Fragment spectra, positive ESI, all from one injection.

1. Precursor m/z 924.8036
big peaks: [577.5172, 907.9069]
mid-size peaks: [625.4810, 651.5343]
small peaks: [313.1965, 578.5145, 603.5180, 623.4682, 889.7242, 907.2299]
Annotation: Composition C59H106NO6+; not identified further. RT 27.8 min.

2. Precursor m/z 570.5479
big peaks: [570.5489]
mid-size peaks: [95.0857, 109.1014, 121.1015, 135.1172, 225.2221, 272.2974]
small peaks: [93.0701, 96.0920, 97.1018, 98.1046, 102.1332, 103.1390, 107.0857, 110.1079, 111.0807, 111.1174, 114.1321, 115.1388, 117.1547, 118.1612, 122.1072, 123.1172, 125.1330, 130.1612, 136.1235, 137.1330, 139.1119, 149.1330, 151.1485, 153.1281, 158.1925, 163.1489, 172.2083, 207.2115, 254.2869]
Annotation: By mass alone: 163.1489 C12H19+, 153.1281 C10H17O+, 151.1485 C11H19+, 149.1330 C11H17+, 139.1119 C9H15O+, 137.1330 C10H17+, 135.1172 C10H15+, 125.1330 C9H17+, 123.1172 C9H15+, 121.1015 C9H13+, 111.1174 C8H15+, 111.0807 C7H11O+, 109.1014 C8H13+, 107.0857 C8H11+, 97.1018 C7H13+, 95.0857 C7H11+, 93.0701 C7H9+. RT 27.9 min.

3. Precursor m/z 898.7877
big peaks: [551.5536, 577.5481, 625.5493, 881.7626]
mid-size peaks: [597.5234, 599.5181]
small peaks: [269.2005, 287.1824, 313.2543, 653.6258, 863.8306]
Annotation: Tentative composition C57H104NO6+. A better scan would help confirm this. RT 27.8 min.

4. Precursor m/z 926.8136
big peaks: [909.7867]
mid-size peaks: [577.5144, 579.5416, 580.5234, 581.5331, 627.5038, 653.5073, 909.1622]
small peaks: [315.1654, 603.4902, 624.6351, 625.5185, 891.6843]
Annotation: Tentative composition C59H106NO6+. The selected precursor is its M+2 isotope peak. RT 28.1 min.

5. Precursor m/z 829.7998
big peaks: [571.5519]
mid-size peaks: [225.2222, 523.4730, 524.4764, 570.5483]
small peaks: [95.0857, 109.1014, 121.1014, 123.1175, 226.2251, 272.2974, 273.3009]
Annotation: By mass alone: 109.1014 C8H13+, 95.0857 C7H11+. RT 28.0 min.

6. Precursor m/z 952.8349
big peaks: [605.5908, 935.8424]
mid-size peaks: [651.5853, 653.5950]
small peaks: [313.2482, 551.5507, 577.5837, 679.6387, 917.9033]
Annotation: Tentative composition C61H110NO6+. A better scan would help confirm this. RT 28.3 min.

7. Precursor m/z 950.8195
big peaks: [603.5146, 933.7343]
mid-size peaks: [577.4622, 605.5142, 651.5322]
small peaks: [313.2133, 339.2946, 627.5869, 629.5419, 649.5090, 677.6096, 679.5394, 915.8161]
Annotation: Tentative composition C61H108NO6+. RT 28.0 min.
Annotated peaks: m/z 577.4622 C39H61O3+; m/z 603.5146 C42H67O2+; m/z 605.5142 C38H69O5+; m/z 677.6096 C43H81O5+

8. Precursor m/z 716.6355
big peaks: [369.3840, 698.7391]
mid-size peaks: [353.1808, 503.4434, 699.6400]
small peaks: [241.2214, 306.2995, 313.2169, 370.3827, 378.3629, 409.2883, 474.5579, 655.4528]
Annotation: Tentative composition C49H82NO2+. A better scan would help confirm this. Much of the strong signal is not assigned to this ion. RT 28.4 min.

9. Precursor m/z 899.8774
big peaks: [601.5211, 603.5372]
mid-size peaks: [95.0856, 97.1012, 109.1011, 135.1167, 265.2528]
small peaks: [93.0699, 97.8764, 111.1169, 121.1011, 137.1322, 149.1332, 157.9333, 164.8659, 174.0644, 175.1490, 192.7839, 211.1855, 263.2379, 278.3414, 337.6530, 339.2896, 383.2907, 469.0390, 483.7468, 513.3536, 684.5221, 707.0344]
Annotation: By mass alone: 149.1332 C11H17+, 135.1167 C10H15+, 121.1011 C9H13+, 109.1011 C8H13+, 97.1012 C7H13+, 95.0856 C7H11+, 93.0699 C7H9+. RT 27.9 min.

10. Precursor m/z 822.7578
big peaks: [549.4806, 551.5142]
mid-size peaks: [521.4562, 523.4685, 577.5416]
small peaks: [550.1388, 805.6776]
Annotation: Composition C51H100NO6+; not identified further. RT 28.0 min.

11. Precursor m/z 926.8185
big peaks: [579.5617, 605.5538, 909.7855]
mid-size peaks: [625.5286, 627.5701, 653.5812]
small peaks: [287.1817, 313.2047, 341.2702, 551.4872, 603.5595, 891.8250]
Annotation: Composition C59H108NO6+; not identified further. Likely class: Glycerolipids. RT 28.3 min.
Annotated peaks: m/z 605.5538 C39H73O4+

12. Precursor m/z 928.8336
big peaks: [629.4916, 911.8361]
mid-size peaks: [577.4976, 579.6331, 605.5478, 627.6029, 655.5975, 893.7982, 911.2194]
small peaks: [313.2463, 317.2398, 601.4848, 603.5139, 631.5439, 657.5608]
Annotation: Tentative composition C59H110NO6+. RT 28.6 min.

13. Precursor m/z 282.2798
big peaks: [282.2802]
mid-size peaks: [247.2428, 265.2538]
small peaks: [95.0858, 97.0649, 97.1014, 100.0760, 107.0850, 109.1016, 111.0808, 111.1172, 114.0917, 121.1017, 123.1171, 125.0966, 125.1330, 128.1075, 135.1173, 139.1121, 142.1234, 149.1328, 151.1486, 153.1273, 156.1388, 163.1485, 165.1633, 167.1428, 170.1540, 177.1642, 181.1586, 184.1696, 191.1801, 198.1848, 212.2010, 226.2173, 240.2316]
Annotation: A weak lead: FA 18:1 amide, C18H35NO, [M+H]+. RT 28.2 min.
Annotated peaks: m/z 95.0858 C7H11+; m/z 97.0649 C6H9O+; m/z 97.1014 C7H13+; m/z 100.0760 C5H10NO+; m/z 107.0850 C8H11+; m/z 109.1016 C8H13+; m/z 111.0808 C7H11O+; m/z 111.1172 C8H15+; m/z 114.0917 C6H12NO+; m/z 121.1017 C9H13+; m/z 123.1171 C9H15+; m/z 125.0966 C8H13O+; m/z 125.1330 C9H17+; m/z 128.1075 C7H14NO+; m/z 135.1173 C10H15+; m/z 139.1121 C9H15O+; m/z 142.1234 C8H16NO+; m/z 149.1328 C11H17+; m/z 151.1486 C11H19+; m/z 153.1273 C10H17O+; m/z 156.1388 C9H18NO+; m/z 165.1633 C12H21+; m/z 167.1428 C11H19O+; m/z 170.1540 C10H20NO+; m/z 181.1586 C12H21O+; m/z 184.1696 C11H22NO+; m/z 212.2010 C13H26NO+; m/z 226.2173 C14H28NO+; m/z 247.2428 C18H31+; m/z 265.2538 C18H33O+; m/z 282.2802 C18H36NO+ (precursor)

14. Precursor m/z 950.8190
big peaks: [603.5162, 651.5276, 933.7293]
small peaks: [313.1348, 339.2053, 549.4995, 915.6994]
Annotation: Composition C61H108NO6+; not identified further. RT 27.8 min.

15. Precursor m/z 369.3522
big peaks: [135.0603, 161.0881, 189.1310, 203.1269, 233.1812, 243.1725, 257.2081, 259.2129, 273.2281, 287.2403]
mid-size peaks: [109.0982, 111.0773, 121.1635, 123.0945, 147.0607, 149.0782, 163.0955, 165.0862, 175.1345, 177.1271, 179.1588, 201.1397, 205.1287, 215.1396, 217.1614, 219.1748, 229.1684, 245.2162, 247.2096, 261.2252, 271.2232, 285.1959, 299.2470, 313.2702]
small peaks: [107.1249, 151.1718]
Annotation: Composition C27H45+; not identified further. A better scan would help confirm this. Much of the strong signal is not assigned to this ion. RT 28.4 min.

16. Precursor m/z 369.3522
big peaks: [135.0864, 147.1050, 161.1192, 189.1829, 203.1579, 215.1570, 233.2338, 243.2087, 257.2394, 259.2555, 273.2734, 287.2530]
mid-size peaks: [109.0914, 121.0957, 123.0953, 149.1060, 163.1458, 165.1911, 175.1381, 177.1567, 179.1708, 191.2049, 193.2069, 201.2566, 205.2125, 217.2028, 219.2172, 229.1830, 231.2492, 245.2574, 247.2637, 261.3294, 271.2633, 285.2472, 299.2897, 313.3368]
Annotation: Composition C27H45+; not identified further. A better scan would help confirm this. Much of the strong signal is not assigned to this ion. RT 28.1 min.

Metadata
Source: Homo sapiens
Mass spectrometer: LTQ Orbitrap Velos
Study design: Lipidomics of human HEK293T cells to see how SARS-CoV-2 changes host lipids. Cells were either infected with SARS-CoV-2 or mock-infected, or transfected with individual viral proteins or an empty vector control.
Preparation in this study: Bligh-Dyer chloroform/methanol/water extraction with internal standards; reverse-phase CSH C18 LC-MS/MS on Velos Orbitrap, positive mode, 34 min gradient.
Sample: material: cells; treatment: mock infection; strain: HEK293T-ACE2
Data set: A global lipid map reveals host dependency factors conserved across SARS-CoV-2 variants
